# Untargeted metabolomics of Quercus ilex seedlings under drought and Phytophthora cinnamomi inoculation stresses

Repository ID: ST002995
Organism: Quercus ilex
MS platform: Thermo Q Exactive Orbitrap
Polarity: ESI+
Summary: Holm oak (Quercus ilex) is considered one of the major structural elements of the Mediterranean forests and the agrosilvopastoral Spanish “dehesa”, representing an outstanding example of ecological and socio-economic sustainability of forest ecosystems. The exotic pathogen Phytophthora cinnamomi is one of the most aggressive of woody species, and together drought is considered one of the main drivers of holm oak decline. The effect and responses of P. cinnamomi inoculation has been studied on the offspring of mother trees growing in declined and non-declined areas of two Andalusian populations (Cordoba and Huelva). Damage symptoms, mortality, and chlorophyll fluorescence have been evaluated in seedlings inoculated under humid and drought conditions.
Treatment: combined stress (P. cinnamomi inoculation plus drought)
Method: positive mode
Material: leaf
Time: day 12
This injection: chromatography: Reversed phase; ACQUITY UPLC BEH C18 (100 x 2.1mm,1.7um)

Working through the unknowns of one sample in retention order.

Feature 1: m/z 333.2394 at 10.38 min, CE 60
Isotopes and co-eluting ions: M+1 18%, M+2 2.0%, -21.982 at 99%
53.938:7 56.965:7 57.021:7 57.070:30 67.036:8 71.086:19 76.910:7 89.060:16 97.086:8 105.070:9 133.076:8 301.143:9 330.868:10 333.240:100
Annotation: Low-mass fragments fit 133.076 C8H9N2+, 105.070 C8H9+, 89.060 C4H9O2+, 71.086 C5H11+, 57.070 C4H9+.

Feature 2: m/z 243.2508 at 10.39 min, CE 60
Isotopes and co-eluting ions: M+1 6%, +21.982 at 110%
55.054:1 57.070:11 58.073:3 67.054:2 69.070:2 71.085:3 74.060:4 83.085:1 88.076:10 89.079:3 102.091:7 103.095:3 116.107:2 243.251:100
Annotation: Tentatively Pentadecanamide, CCCCCCCCCCCCCCC(N)=O or a related isomer (C15H31NO, [M+H]+). Likely class: Fatty Acyls. What was isolated is the M+1 isotope of that ion. (p = 0.52)

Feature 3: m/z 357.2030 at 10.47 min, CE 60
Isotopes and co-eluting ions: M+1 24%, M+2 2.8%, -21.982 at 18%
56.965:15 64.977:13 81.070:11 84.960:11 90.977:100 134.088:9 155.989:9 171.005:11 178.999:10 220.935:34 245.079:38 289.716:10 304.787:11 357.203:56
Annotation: Low-mass fragments fit 81.070 C6H9+.

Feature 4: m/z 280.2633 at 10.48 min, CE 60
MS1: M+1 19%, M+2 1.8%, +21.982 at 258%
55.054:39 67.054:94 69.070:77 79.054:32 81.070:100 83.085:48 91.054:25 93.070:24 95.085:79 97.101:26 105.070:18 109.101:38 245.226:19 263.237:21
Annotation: A weak lead: FA 18:2 amide, C18H33NO, [M+H]+. (p = 0.66).
Annotated peaks: m/z 55.054 C4H7+; m/z 67.054 C5H7+; m/z 69.070 C5H9+; m/z 79.054 C6H7+; m/z 81.070 C6H9+; m/z 83.085 C6H11+; m/z 91.054 C7H7+; m/z 93.070 C7H9+; m/z 95.085 C7H11+; m/z 97.101 C7H13+; m/z 105.070 C8H9+; m/z 109.101 C8H13+; m/z 245.226 C18H29+ loss of H2O + NH3; m/z 263.237 C18H31O+ loss of NH3

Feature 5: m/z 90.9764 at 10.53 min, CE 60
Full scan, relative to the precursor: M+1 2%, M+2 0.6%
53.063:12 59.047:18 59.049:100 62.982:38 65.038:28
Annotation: Neutral losses: CO to 62.982.

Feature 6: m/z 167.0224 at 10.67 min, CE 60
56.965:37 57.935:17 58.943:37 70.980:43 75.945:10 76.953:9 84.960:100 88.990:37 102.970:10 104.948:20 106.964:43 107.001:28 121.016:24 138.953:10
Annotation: Likely inorganic or metal-containing ion. (p = 0.80) The spectrum may be mixed.

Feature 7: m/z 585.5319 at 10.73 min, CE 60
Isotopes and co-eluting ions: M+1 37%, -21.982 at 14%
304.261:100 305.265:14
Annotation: The ion is C36H70N2NaO2+. (p = 0.96).
Annotated peaks: m/z 304.261 C18H35NNaO+

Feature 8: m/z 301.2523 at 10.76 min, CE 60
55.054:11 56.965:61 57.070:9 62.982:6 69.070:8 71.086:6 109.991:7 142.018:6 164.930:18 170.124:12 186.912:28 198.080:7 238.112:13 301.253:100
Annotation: Low-mass fragments fit 71.086 C5H11+, 69.070 C5H9+, 57.070 C4H9+, 55.054 C4H7+. The spectrum may be mixed.

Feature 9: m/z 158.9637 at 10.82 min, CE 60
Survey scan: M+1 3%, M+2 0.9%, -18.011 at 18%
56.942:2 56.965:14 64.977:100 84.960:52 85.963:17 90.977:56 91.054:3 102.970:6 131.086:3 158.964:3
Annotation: Likely inorganic or metal-containing ion. (p = 0.80)

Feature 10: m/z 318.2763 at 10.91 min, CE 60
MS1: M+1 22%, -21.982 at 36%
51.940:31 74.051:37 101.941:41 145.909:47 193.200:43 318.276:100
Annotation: The ion is C19H37NNaO+. This ion alone may not settle the call. Some main peaks are unassigned, so the spectrum may be mixed.

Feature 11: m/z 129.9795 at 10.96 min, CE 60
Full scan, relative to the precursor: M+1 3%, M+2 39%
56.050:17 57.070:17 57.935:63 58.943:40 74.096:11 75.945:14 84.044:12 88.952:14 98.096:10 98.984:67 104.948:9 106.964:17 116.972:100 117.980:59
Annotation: Likely inorganic or metal-containing ion. (p = 0.80)

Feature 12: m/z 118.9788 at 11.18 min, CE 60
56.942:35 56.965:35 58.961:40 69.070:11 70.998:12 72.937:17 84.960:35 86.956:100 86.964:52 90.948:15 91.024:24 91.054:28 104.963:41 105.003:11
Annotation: Likely inorganic or metal-containing ion. (p = 0.80) The spectrum may be mixed.

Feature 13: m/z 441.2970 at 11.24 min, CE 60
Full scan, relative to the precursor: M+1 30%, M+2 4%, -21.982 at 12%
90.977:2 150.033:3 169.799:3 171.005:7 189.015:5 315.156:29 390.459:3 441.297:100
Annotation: Tentatively Diisononyl phthalate, CC(C)CCCCCCOC(=O)c1ccccc1C(=O)OCCCCCCC(C)C or a related isomer (C26H42O4, [M+Na]+). Likely class: Benzene and substituted derivatives. (p = 0.62).
Possible structures for C26H42O4 [M+Na]+ (probability): Diisononyl phthalate, CC(C)CCCCCCOC(=O)c1ccccc1C(=O)OCCCCCCC(C)C 62%; Bis(3,5,5-trimethylhexyl) phthalate, CC(CCOC(=O)c1ccccc1C(=O)OCCC(C)CC(C)(C)C)CC(C)(C)C 9%; Dinonyl phthalate, CCCCCCCCCOC(=O)c1ccccc1C(=O)OCCCCCCCCC 5%; Di(2,6-dimethyl-4-heptyl) phthalate, CC(C)CC(CC(C)C)OC(=O)c1ccccc1C(=O)OC(CC(C)C)CC(C)C 4%; something else 20%
Annotated peaks: m/z 189.015 C8H6NaO4+; m/z 315.156 C17H24NaO4+; m/z 441.297 C26H42NaO4+ precursor

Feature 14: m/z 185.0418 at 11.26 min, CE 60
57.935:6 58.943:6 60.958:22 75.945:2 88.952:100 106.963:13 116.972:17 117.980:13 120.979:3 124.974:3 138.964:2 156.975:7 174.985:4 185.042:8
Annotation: Likely inorganic or metal-containing ion. (p = 0.80) The spectrum may be mixed.

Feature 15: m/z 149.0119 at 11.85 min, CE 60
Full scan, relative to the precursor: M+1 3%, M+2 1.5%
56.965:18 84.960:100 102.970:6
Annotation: Reads as calcium adduct ion (CaC3H9O4+). (p = 0.96)

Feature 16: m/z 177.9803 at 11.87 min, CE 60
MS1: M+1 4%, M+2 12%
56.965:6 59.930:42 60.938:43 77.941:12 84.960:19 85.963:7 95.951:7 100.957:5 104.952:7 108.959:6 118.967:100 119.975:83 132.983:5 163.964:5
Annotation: Likely inorganic or metal-containing ion. (p = 0.80)

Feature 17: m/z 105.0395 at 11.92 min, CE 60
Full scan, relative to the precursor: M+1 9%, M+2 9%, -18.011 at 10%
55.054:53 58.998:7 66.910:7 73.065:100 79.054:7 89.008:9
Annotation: No annotation.

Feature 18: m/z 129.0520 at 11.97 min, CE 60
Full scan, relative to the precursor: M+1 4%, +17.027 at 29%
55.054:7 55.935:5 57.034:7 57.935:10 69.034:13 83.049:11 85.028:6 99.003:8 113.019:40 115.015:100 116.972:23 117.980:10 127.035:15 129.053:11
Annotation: Ion C4H10NaO3+, likely [M+Na]+ of C4H10O3; structure open. Some main peaks are unassigned, so the spectrum may be mixed.

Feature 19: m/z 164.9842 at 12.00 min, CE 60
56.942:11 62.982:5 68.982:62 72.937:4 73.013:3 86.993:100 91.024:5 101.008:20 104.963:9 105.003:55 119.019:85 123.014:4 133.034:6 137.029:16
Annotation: Likely inorganic or metal-containing ion. (p = 0.80) The spectrum may be mixed.

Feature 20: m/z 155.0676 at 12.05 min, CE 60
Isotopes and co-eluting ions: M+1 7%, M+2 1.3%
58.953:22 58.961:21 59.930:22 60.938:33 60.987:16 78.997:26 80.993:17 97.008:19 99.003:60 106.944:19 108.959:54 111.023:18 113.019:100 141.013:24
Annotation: The ion is C6H12NaO3+. This ion alone may not settle the call. Some main peaks are unassigned, so the spectrum may be mixed.

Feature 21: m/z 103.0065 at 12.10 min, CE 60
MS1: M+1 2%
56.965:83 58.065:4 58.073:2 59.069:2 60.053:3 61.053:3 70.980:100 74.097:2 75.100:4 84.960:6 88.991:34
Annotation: Reads as calcium adduct ion (CaC2H7O2+). (p = 0.87)

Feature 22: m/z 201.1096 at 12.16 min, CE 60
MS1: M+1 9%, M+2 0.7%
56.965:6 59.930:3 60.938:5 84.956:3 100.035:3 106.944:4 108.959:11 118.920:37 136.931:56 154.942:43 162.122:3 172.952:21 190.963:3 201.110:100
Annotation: Likely inorganic or metal-containing ion. (p = 0.80)

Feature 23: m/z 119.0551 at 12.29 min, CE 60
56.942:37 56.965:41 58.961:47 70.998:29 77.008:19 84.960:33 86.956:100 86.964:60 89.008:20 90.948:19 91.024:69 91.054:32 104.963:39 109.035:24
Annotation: Neutral losses: C2H4 to 91.024. The spectrum may be mixed.

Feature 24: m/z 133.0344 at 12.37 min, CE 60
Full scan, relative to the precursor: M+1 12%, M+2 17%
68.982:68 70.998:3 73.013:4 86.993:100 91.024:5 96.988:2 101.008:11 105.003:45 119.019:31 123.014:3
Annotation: Reads as magnesium adduct ion (MgC3H9O4+). (p = 0.97)

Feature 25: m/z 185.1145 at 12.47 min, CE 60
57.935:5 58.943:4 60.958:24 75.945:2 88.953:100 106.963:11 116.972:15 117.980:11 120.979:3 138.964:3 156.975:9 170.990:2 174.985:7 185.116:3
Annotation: Likely inorganic or metal-containing ion. (p = 0.80) The spectrum may be mixed.

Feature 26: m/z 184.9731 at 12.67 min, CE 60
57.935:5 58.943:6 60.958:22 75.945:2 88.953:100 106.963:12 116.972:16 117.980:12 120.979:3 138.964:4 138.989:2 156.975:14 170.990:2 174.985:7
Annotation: Likely inorganic or metal-containing ion. (p = 0.80) The spectrum may be mixed.

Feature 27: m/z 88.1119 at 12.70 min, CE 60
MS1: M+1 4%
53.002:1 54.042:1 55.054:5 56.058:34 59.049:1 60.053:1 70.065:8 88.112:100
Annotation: Best ion formula, uncertain: C5H14N+.

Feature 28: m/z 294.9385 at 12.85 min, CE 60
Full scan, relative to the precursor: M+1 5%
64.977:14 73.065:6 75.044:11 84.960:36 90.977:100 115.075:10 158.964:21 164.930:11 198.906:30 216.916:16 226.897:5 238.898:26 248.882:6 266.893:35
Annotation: Likely inorganic or metal-containing ion. (p = 0.80)

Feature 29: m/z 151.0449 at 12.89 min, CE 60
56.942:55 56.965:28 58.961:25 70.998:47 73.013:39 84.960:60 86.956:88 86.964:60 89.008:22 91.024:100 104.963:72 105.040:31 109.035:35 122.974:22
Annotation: Neutral losses: C2H2O to 109.035, CH2O2 to 105.040, C2H4O2 to 91.024. The spectrum may be mixed.
